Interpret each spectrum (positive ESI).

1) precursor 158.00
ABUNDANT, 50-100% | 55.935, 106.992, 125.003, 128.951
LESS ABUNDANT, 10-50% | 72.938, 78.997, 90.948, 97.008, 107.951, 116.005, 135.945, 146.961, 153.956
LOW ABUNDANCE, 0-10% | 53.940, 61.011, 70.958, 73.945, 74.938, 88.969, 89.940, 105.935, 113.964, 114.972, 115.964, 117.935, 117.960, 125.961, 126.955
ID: Likely inorganic or metal-containing ion. tR 104 s.

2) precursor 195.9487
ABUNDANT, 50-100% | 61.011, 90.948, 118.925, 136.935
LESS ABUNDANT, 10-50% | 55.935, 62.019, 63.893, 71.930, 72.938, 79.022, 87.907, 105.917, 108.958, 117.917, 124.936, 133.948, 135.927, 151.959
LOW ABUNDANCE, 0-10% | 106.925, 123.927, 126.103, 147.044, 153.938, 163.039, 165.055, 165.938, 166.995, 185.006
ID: Likely inorganic or metal-containing ion. tR 105 s.

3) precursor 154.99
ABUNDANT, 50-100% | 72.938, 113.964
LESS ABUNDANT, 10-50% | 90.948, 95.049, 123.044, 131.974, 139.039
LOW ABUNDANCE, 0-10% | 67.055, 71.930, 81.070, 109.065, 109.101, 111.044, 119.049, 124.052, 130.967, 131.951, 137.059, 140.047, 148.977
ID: Likely inorganic or metal-containing ion. tR 105 s.

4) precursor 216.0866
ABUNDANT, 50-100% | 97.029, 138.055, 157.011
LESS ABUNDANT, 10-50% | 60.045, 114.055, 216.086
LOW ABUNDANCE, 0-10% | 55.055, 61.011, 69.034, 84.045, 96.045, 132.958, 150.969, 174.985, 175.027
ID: Small ions: 114.055 C5H8NO2+, 97.029 C5H5O2+, 96.045 C5H6NO+, 60.045 C2H6NO+, 55.055 C4H7+. tR 106 s.

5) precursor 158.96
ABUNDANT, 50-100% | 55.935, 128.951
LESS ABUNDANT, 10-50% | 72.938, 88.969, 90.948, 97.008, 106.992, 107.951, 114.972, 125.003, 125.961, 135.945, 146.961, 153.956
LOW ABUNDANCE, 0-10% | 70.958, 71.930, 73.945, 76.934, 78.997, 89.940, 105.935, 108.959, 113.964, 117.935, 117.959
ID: Likely inorganic or metal-containing ion. tR 106 s.

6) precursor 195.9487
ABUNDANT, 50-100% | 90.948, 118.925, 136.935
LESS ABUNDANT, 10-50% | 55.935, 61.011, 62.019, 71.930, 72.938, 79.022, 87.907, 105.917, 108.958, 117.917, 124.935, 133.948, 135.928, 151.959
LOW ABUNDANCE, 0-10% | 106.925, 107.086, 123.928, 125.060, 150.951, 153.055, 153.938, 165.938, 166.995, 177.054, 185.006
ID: Likely inorganic or metal-containing ion. tR 108 s.

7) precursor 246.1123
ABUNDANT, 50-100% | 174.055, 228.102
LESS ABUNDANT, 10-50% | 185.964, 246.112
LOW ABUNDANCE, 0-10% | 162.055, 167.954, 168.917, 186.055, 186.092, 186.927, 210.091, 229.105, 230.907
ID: Unassigned. tR 110 s.

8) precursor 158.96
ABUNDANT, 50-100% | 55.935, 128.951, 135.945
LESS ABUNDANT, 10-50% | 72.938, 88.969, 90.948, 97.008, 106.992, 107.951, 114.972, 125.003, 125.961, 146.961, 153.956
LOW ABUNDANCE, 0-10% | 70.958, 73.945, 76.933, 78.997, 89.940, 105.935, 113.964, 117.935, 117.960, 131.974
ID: Likely inorganic or metal-containing ion. tR 110 s.

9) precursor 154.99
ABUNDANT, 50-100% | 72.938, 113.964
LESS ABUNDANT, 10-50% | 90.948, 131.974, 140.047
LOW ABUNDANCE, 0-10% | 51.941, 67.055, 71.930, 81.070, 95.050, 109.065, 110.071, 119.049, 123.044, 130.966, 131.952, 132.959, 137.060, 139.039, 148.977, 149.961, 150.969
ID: Likely inorganic or metal-containing ion. tR 110 s.

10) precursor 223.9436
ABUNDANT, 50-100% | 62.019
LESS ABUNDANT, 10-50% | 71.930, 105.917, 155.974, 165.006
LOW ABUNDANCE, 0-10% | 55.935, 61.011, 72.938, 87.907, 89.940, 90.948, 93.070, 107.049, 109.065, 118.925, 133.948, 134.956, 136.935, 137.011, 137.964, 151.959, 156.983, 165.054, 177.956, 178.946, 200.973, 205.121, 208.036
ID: Likely inorganic or metal-containing ion. tR 111 s.

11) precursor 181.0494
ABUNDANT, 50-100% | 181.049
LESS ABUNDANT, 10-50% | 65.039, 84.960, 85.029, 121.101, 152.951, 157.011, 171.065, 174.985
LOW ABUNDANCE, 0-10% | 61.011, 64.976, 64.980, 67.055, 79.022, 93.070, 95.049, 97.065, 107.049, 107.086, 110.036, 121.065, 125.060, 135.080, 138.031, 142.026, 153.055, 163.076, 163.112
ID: Small ions: 95.049 C6H7O+, 93.070 C7H9+, 85.029 C4H5O2+, 67.055 C5H7+, 65.039 C5H5+. tR 111 s.

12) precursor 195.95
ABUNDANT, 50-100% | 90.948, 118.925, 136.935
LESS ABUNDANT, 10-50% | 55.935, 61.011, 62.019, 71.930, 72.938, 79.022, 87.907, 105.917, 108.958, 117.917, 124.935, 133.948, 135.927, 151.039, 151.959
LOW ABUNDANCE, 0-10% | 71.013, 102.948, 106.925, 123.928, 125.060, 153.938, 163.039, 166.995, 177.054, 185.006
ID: Likely inorganic or metal-containing ion. tR 112 s.

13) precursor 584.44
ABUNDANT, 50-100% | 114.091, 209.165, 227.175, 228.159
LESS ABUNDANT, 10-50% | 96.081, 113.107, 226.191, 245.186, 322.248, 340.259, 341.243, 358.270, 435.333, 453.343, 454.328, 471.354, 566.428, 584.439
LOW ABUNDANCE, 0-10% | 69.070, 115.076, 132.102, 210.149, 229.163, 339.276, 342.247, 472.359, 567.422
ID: Small ions: 113.107 C6H13N2+, 96.081 C6H10N+, 69.070 C5H9+. tR 112 s.

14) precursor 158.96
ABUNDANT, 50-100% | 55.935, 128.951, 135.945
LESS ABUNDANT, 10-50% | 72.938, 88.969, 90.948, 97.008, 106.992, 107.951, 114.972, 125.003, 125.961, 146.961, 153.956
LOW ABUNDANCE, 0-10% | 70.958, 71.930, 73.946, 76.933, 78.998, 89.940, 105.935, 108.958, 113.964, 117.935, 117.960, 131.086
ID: Likely inorganic or metal-containing ion. tR 113 s.

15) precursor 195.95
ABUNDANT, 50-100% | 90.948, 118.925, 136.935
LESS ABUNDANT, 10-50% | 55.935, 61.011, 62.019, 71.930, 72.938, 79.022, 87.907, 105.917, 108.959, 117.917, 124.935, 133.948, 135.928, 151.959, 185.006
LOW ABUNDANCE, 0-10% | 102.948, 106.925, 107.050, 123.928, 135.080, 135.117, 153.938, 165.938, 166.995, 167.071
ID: Likely inorganic or metal-containing ion. tR 116 s.

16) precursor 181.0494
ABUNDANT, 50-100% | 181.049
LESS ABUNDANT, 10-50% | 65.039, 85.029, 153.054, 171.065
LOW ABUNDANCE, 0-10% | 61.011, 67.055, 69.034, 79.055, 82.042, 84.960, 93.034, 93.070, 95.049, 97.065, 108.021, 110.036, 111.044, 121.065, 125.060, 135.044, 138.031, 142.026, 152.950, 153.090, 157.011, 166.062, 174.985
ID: Small ions: 97.065 C6H9O+, 95.049 C6H7O+, 93.070 C7H9+, 93.034 C6H5O+, 85.029 C4H5O2+, 79.055 C6H7+, 69.034 C4H5O+, 67.055 C5H7+, 65.039 C5H5+. tR 117 s.

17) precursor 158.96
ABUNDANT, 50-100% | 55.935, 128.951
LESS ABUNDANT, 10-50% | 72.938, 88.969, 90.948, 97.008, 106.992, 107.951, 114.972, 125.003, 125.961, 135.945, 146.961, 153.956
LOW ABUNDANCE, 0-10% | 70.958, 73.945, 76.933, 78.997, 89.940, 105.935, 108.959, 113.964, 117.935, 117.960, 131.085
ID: Likely inorganic or metal-containing ion. tR 117 s.

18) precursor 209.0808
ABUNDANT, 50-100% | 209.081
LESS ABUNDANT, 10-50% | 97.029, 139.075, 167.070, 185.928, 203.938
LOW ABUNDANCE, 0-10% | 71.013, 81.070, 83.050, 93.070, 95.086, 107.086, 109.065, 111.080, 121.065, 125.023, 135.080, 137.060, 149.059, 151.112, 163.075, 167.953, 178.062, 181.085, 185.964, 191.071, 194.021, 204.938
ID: Small ions: 107.086 C8H11+, 97.029 C5H5O2+, 95.086 C7H11+, 93.070 C7H9+, 83.050 C5H7O+, 81.070 C6H9+, 71.013 C3H3O2+. tR 119 s.

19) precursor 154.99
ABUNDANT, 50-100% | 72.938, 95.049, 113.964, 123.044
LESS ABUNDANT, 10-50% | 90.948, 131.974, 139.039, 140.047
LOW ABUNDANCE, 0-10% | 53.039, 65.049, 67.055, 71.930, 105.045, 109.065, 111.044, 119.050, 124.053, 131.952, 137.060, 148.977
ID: Reads as iron adduct ion (FeC4H7N2O+). tR 119 s.

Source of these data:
Organism: Euphorbiaceae
Mass spectrometer: Q-Exactive Plus
Preparation in this study: Crude EtOAc extracts of plant material; Q-Exactive Plus, data-dependent MS2, positive ionisation mode.
Study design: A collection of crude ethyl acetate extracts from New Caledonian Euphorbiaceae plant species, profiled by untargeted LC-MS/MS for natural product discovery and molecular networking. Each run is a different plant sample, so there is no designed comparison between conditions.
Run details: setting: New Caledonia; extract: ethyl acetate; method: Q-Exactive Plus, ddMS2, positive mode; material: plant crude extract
Study: New Caledonian Euphorbiaceae part1
